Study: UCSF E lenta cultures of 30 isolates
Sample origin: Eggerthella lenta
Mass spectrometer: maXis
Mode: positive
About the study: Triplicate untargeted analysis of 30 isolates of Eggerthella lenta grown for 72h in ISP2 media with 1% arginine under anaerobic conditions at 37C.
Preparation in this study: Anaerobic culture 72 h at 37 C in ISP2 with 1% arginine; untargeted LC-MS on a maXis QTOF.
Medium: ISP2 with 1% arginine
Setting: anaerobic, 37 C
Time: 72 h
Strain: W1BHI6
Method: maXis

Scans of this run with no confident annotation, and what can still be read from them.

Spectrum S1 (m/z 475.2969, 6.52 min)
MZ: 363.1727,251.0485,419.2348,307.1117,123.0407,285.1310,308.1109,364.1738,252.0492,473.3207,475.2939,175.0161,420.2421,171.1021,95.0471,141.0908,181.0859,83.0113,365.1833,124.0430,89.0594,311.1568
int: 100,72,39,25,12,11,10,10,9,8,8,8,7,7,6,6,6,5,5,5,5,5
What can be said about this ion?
C28H44O4P+; most likely C28H43O4P as [M+H]+. No structure assigned. Class: Organic phosphoric acids and derivatives. Estimated probability 0.84.
Candidates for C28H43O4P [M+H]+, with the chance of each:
  0.30 bis(2,4-ditert-butylphenyl) hydrogen phosphate, CC(C)(C)c1ccc(OP(=O)(O)Oc2ccc(C(C)(C)C)cc2C(C)(C)C)c(C(C)(C)C)c1
  0.07 bis(2,6-ditert-butylphenyl) hydrogen phosphate, CC(C)(C)c1cccc(C(C)(C)C)c1OP(=O)(O)Oc1c(C(C)(C)C)cccc1C(C)(C)C
  0.04 CC(C)(C)CC(C)(C)c1ccc(OP(=O)(O)Oc2ccc(C(C)(C)CC(C)(C)C)cc2)cc1
  0.03 bis(3,5-ditert-butylphenyl) hydrogen phosphate, CC(C)(C)c1cc(OP(=O)(O)Oc2cc(C(C)(C)C)cc(C(C)(C)C)c2)cc(C(C)(C)C)c1
  0.56 not listed
Peak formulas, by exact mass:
  m/z 175.0161 C6H8O4P+
  m/z 307.1117 C16H20O4P+ loss of C12H24
  m/z 363.1727 C20H28O4P+ loss of C8H16
  m/z 419.2348 C24H36O4P+ loss of C4H8
  m/z 475.2939 C28H44O4P+ (precursor)

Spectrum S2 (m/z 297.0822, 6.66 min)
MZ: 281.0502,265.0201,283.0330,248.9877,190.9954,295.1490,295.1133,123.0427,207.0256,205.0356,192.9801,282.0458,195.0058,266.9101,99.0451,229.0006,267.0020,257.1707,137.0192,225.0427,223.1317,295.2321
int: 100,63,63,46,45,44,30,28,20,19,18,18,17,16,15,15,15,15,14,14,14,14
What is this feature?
Ion formula probably C12H13F3N2NaO2+. This scan alone may not settle the call. Much of the strong signal is not assigned to this ion.

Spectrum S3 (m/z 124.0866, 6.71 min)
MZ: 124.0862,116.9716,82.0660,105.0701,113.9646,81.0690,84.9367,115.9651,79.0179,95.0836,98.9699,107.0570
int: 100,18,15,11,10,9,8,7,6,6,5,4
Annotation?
Ion formula probably C6H10N3+. This scan alone may not settle the call.

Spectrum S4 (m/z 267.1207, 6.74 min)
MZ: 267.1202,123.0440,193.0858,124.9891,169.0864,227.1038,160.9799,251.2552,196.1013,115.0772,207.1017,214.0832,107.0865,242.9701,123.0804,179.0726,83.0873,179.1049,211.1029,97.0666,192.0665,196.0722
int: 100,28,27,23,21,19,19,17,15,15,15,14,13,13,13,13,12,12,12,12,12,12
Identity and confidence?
Ion formula probably C12H20NaO5+. This spectrum alone may not be enough to confirm it.

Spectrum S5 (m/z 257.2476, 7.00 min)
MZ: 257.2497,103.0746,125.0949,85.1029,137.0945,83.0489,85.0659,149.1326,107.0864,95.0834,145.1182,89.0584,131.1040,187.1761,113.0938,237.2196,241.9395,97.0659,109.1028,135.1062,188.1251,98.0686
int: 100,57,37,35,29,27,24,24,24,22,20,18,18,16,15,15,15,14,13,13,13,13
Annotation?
Ion formula probably C16H33O2+.

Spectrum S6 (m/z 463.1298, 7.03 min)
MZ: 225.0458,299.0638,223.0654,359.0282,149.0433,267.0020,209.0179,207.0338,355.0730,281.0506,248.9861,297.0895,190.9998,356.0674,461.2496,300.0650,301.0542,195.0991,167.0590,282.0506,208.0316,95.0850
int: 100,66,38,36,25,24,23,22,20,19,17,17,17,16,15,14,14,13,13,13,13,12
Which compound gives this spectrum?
Low-mass fragments fit 95.0850 C7H11+. No formula scored well. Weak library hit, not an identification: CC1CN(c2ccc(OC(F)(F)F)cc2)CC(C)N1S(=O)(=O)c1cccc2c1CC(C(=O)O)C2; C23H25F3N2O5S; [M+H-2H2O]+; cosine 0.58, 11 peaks.

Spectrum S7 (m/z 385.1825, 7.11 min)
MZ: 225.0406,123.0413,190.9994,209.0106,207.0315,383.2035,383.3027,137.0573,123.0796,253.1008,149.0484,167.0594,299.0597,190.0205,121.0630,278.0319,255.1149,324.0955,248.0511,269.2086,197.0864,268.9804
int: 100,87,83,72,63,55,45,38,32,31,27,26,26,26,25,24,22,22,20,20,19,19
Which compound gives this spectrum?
Likely siloxane background ion. This scan alone may not settle the call. Estimated probability 0.93.

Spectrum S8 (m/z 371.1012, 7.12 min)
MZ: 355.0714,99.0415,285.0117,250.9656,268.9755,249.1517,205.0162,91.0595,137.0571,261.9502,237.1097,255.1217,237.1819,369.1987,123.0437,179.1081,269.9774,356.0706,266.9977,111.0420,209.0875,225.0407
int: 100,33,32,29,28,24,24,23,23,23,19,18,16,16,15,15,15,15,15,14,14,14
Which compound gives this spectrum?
Ion formula probably C20H14F3N2O2+. This ion alone may not settle the call. Much of the strong signal is not assigned to this ion.

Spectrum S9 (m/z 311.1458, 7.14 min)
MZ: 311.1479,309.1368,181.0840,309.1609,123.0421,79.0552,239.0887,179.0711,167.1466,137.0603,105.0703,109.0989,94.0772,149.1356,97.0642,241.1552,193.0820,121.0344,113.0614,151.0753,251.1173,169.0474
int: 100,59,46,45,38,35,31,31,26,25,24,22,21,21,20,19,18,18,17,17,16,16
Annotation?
Low-mass fragments fit 105.0703 C8H9+, 79.0552 C6H7+. No formula scored well. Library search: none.

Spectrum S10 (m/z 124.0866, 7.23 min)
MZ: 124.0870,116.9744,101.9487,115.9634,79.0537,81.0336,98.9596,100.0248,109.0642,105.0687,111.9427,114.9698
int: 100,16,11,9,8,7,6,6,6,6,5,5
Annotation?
Ion formula probably C6H10N3+. This scan alone may not settle the call.

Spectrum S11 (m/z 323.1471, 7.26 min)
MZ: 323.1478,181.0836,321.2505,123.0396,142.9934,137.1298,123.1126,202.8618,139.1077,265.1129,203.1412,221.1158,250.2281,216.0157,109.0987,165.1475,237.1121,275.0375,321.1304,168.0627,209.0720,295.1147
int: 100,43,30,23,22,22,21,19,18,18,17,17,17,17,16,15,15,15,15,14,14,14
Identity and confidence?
Ion formula probably C15H24NaO6+.

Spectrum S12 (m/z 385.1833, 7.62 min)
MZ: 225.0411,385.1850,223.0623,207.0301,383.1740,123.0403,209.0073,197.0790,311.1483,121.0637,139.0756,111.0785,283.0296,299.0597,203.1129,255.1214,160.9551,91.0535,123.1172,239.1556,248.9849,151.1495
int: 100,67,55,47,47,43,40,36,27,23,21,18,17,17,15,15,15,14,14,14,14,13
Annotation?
Likely siloxane background ion. This scan alone may not settle the call. Estimated probability 0.93.

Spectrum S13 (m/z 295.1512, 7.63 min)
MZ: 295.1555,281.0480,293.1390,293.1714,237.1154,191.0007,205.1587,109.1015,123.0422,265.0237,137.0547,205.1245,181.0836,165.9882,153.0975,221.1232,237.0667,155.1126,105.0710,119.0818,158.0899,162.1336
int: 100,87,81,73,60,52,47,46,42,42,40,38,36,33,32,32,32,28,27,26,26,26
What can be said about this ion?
Low-mass fragments fit 109.1015 C8H13+, 105.0710 C8H9+. No formula scored well. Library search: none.

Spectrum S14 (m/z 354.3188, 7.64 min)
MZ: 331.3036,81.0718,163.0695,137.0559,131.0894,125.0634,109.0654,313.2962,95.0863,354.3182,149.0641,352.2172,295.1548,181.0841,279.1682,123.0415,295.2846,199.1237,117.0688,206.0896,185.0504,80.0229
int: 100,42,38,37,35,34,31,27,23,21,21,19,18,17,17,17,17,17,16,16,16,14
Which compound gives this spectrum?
Low-mass fragments fit 109.0654 C7H9O+, 95.0863 C7H11+. No formula scored well. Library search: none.

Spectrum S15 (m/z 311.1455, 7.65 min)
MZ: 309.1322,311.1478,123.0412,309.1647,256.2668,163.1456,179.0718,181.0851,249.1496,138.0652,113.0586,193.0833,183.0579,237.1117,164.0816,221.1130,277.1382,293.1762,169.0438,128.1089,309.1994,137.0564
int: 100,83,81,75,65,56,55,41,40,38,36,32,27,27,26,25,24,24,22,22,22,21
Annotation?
Ion formula probably C14H24NaO6+. This scan alone may not settle the call.

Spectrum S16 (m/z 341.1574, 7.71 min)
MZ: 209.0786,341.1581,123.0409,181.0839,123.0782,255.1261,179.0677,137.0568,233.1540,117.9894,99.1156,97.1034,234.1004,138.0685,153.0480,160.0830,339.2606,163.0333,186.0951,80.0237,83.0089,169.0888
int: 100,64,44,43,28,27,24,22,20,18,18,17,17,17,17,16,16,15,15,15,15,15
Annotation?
Low-mass fragments fit 80.0237 C3H2N3+. No formula scored well. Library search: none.

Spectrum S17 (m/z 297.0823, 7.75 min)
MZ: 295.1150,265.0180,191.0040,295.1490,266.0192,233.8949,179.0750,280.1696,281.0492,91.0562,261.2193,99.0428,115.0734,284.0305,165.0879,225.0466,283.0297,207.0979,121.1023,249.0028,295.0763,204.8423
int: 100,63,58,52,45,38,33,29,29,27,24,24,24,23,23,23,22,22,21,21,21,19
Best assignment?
Low-mass fragments fit 121.1023 C9H13+. No formula scored well. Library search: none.

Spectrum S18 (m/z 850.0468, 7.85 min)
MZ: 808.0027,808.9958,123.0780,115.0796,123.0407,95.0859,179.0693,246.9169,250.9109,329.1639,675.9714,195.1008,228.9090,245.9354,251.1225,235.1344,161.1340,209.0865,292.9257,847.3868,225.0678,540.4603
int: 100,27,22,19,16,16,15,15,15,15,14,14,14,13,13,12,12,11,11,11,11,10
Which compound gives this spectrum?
Mass differences fit C3H6 to 808.0027. Low-mass fragments fit 95.0859 C7H11+. No formula scored well. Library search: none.

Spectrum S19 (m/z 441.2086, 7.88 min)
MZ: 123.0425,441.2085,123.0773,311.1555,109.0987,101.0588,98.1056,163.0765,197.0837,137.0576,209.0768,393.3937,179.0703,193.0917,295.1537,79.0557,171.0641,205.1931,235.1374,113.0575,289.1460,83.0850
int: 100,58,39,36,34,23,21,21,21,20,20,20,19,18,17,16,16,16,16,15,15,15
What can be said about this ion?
Low-mass fragments fit 83.0850 C6H11+. No formula scored well. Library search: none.

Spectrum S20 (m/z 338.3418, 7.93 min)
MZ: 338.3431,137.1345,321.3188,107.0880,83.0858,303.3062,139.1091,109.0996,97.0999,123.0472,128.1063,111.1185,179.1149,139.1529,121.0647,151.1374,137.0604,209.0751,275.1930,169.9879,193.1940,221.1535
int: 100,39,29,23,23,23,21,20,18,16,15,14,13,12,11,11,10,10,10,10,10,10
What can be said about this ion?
Ion formula C22H44NO+; adduct and structure open.

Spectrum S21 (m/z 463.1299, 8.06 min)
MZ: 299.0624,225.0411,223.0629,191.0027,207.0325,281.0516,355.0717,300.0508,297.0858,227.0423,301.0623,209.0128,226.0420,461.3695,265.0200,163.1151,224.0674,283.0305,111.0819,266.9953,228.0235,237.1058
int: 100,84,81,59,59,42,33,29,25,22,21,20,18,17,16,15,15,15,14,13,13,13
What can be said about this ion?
No formula scored well. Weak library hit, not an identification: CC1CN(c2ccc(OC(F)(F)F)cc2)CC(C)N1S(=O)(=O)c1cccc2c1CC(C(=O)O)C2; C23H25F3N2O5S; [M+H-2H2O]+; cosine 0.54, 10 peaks.

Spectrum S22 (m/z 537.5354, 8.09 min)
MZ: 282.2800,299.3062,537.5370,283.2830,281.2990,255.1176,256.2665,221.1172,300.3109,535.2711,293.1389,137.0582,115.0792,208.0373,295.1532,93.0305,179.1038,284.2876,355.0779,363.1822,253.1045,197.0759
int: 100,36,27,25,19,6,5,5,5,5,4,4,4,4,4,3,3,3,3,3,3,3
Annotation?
C34H69N2O2+; most likely C34H68N2O2 as [M+H]+. No structure assigned. This scan alone may not settle the call. Estimated probability 0.83.
Candidates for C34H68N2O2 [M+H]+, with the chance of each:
  0.16 N-[2-(hexadecanoylamino)ethyl]hexadecanamide, CCCCCCCCCCCCCCCC(=O)NCCNC(=O)CCCCCCCCCCCCCCC
  0.05 2-hexyl-N-[2-(2-hexyldecanoylamino)ethyl]decanamide, CCCCCCCCC(CCCCCC)C(=O)NCCNC(=O)C(CCCCCC)CCCCCCCC
  0.79 not listed
Peak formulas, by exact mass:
  m/z 282.2800 C18H36NO+
  m/z 299.3062 C18H39N2O+
  m/z 537.5370 C34H69N2O2+ (precursor)
